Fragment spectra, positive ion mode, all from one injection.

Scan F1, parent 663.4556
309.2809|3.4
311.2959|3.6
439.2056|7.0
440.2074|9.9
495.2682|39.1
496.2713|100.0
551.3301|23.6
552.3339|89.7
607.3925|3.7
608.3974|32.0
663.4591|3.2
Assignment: [M+H]+ of C42H63O4P, probably Tris(2,4-di-tert-butylphenyl)phosphate, CC(C)(C)c1ccc(OP(=O)(Oc2ccc(C(C)(C)C)cc2C(C)(C)C)Oc2ccc(C(C)(C)C)cc2C(C)(C)C)c(C(C)(C)C)c1. RT 1481 s.

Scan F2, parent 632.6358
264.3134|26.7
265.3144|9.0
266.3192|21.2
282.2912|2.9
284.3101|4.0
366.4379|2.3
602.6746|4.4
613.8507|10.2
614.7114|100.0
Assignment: The ion is C42H82NO2+. This scan alone may not settle the call. Much of the strong signal is not assigned to this ion. RT 1475 s.

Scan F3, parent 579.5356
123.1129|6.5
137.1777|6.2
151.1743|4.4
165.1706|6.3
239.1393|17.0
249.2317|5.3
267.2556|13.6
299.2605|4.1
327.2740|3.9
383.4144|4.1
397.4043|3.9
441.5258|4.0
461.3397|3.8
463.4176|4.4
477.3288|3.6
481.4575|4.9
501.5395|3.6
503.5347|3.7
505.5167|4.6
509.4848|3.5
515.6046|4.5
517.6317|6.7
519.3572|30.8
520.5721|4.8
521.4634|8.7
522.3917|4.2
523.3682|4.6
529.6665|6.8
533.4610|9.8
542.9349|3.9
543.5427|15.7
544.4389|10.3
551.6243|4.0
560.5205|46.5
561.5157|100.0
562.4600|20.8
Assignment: The ion is C37H71O4+. This scan alone may not settle the call. RT 1472 s.

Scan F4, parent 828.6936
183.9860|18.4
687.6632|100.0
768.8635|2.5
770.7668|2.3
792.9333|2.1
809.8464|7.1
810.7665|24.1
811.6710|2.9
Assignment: Ion formula probably C48H94NO9+. This scan alone may not settle the call. RT 1465 s.

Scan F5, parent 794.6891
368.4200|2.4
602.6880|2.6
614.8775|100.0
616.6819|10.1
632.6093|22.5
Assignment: The ion is C48H92NO7+. This scan alone may not settle the call. Much of the strong signal is not assigned to this ion. RT 1475 s.

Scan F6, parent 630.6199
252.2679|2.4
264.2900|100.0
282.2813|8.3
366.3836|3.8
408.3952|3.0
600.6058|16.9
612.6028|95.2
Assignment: Ion formula probably C42H80NO2+. This scan alone may not settle the call. RT 1477 s.

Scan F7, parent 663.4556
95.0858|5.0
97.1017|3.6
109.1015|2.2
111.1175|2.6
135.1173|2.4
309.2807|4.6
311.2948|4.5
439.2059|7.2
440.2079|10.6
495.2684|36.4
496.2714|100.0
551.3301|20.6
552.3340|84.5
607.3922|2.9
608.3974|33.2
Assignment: [M+H]+ of C42H63O4P, probably Tris(2,4-di-tert-butylphenyl)phosphate, CC(C)(C)c1ccc(OP(=O)(Oc2ccc(C(C)(C)C)cc2C(C)(C)C)Oc2ccc(C(C)(C)C)cc2C(C)(C)C)c(C(C)(C)C)c1. RT 1473 s.

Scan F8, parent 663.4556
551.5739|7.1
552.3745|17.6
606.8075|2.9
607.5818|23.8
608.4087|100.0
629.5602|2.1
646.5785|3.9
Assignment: The ion is C42H64O4P+. This scan alone may not settle the call. RT 1482 s.

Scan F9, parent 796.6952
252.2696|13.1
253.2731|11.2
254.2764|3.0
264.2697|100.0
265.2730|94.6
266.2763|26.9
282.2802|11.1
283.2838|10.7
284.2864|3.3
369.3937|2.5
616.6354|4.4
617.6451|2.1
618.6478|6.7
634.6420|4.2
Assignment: The ion is C48H92NO7+. The selected precursor is its M+2 isotope peak. RT 1478 s.

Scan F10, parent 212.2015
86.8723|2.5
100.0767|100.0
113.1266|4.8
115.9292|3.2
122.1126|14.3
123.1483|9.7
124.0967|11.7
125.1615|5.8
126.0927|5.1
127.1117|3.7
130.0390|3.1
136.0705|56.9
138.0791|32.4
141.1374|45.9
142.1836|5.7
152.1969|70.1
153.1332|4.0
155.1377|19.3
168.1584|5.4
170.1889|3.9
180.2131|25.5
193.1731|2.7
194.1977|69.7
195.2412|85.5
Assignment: Ion C13H26NO+, likely [M+H]+ of C13H25NO; structure open. Much of the strong signal is not assigned to this ion. RT 1470 s.

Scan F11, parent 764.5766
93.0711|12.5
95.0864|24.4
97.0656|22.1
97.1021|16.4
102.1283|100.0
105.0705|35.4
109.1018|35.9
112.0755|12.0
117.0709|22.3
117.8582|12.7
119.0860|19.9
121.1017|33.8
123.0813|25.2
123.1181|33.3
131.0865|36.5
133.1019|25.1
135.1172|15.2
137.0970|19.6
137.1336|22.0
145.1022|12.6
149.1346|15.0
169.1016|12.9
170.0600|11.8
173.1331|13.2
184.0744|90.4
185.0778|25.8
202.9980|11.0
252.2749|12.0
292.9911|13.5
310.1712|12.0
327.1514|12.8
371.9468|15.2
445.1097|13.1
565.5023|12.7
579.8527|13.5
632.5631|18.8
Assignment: Small ions: 173.1331 C13H17+, 169.1016 C13H13+, 145.1022 C11H13+, 137.1336 C10H17+, 137.0970 C9H13O+, 135.1172 C10H15+, 133.1019 C10H13+, 131.0865 C10H11+, 123.0813 C8H11O+, 121.1017 C9H13+, 119.0860 C9H11+, 117.0709 C9H9+, 109.1018 C8H13+, 105.0705 C8H9+, 102.1283 C6H16N+, 97.1021 C7H13+, 97.0656 C6H9O+, 95.0864 C7H11+. RT 1474 s.

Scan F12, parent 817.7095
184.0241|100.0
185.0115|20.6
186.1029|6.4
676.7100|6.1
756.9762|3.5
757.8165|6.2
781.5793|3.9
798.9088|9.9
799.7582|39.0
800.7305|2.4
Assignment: Ion formula probably C47H96N2O6P+. The selected precursor is its M+2 isotope peak. RT 1477 s.

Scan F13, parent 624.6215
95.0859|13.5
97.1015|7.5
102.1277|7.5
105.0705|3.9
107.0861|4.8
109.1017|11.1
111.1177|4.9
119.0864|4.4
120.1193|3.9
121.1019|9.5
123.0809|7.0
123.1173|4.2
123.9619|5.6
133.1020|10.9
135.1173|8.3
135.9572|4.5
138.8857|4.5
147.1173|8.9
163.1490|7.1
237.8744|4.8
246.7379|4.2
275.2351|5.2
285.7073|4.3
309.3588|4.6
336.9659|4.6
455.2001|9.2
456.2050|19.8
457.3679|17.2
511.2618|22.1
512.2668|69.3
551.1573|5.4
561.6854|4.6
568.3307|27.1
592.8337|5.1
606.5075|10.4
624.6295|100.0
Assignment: Ion formula probably C40H80NO3+. The selected precursor is its M+2 isotope peak. RT 1483 s.

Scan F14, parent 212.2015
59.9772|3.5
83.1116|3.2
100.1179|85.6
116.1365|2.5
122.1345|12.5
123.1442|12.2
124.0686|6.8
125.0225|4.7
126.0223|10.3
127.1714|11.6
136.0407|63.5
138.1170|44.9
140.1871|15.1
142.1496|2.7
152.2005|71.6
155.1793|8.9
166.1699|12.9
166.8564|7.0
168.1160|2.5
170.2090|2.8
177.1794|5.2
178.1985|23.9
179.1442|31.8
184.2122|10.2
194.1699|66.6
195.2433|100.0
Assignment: Ion formula probably C13H26NO+. Much of the strong signal is not assigned to this ion. RT 1482 s.

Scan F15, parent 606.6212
95.0859|2.4
97.1015|3.0
252.2699|3.6
253.2730|4.6
264.2697|26.4 "C18H34N+"
265.2731|39.7
266.2853|100.0 "C18H36N+"
282.2802|5.1 "C18H36NO+"
283.2838|7.7
284.2959|18.7 "C18H38NO+"
340.3588|28.8 "C22H46NO+"
588.6099|51.3 "C40H78NO+ loss of H2O"
606.6154|2.8 "C40H80NO2+ precursor"
Assignment: Ion C40H80NO2+, likely [M+H]+ of C40H79NO2; structure open. RT 1480 s.
Candidates for C40H79NO2 [M+H]+, with the chance of each: N-[(E,2S,3R)-3-hydroxyoctadec-4-en-2-yl]docosanamide, CCCCCCCCCCCCCC=CC(O)C(C)NC(=O)CCCCCCCCCCCCCCCCCCCCC: 0.41; other: 0.59

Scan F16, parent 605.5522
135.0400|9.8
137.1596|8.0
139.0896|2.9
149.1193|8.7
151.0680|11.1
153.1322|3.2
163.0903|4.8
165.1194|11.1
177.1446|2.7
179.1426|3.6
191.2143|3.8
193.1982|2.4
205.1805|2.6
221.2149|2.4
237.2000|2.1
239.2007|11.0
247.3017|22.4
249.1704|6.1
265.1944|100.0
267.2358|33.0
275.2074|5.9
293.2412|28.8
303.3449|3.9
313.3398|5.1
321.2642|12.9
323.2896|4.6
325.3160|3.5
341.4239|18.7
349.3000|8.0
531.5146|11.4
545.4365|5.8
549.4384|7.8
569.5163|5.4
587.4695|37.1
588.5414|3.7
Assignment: The ion is C39H73O4+. This scan alone may not settle the call. RT 1467 s.

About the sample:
Species: Homo sapiens
Mass spectrometer: LTQ Orbitrap Velos
Strain: HEK293T-ACE2
Time: 24 h
Material: cells
Treatment: SARS-CoV-2 infection (USA-WA1/2020)
Dataset: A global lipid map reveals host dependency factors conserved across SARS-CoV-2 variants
